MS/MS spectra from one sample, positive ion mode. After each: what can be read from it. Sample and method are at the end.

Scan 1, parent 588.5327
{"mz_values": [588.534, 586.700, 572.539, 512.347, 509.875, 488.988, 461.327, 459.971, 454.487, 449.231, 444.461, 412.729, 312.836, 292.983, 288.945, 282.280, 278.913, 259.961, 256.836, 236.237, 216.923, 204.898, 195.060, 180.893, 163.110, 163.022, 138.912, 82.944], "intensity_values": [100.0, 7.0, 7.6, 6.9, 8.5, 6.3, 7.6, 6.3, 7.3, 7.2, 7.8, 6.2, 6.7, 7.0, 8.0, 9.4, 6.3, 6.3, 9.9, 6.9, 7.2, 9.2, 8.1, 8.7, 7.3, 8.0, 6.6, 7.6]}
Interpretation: Tentative composition C36H71NNaO3+. Another ion of the same compound would help confirm this. RT = 225 s

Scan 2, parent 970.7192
{"mz_values": [967.702, 953.707, 952.703, 841.499, 790.648, 712.799, 706.794, 647.617, 630.613, 629.690, 629.606, 628.682, 628.602, 611.611, 610.591, 598.698, 592.706, 501.734, 282.278, 266.280, 265.317, 265.268, 264.269, 262.255, 200.894, 145.051, 136.112, 124.087], "intensity_values": [12.2, 20.5, 24.1, 9.5, 11.0, 10.3, 9.8, 13.0, 15.8, 13.0, 81.2, 12.0, 100.0, 10.3, 15.3, 9.7, 10.2, 10.8, 11.7, 10.5, 13.9, 17.5, 41.9, 29.7, 10.8, 9.5, 9.8, 9.7], "ion": ["", "", "C54H98NO12+ (loss of H2O)", "", "", "", "", "", "", "", "C39H81O5+", "", "C42H78NO2+", "C43H79O+", "C42H76NO+", "", "", "", "C18H36NO+", "", "", "", "C18H34N+", "C18H32N+", "", "", "C9H14N+", ""]}
Interpretation: Probably Hex2Cer 42:3;O2, C54H99NO13, as [M+H]+. (p = 0.90). RT = 168 s

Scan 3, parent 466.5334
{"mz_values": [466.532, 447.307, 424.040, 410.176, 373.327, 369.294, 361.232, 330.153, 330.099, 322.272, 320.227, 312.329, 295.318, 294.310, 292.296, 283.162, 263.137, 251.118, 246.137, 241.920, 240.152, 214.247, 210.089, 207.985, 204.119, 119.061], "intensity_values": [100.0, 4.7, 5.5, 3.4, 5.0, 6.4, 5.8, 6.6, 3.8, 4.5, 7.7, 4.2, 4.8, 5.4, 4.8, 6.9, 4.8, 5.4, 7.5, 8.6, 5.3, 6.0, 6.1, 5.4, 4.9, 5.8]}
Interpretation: Tentative composition C32H68N+. This scan alone may not settle the call. RT = 111 s

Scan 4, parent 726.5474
{"mz_values": [726.548, 667.490, 666.482, 587.530, 586.538, 585.519, 543.494, 542.487, 520.523, 515.461, 364.265, 361.275, 339.291, 337.272, 297.231, 279.302, 270.224, 264.271, 229.163, 203.180, 184.113, 184.073, 164.008, 157.129, 146.981, 99.083, 95.086, 81.070], "intensity_values": [16.5, 12.5, 21.8, 14.3, 13.6, 23.8, 19.8, 13.8, 15.4, 11.4, 11.6, 11.6, 26.9, 35.2, 11.6, 11.8, 11.8, 11.1, 12.2, 12.5, 11.3, 100.0, 11.4, 11.6, 16.3, 13.6, 12.9, 11.6], "ion": ["C41H77NO7P+ precursor", "C38H70NO6P+•", "C38H69NO6P+ (loss of C3H8O)", "", "", "", "C40H63+ (loss of CH14NO7P)", "", "", "", "C25H34NO+", "C23H37O3+", "C21H39O3+", "C21H37O3+", "", "", "", "", "", "C15H23+", "C13H14N+", "", "", "", "", "", "C7H11+", "C6H9+"]}
Interpretation: Tentative composition C41H77NO7P+. This scan alone may not settle the call. (p = 0.70). RT = 128 s

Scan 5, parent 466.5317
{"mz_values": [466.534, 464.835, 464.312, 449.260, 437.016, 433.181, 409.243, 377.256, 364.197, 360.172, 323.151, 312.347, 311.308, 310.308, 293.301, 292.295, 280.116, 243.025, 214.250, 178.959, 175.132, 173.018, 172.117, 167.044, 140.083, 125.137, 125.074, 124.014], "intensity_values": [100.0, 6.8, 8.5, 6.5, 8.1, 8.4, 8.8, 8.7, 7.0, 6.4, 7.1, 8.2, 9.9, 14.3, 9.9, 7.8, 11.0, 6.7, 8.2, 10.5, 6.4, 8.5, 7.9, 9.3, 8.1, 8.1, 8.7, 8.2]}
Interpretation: Tentative composition C32H68N+. This scan alone may not settle the call. RT = 106 s

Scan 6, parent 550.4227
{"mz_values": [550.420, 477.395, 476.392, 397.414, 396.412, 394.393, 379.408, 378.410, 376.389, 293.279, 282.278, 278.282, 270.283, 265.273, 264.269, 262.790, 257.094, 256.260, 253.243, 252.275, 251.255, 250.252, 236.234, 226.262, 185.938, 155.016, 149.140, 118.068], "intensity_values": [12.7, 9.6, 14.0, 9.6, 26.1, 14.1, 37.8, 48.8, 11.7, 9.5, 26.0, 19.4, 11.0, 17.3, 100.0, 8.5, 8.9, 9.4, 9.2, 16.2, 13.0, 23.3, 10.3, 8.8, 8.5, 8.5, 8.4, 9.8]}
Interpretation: By mass alone: 149.140 C5H17N4O+. RT = 123 s

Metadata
Instrument: maXis
Run type: blank
Method: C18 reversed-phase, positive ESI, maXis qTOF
Project: Cross Sectional CF Sputum Samples
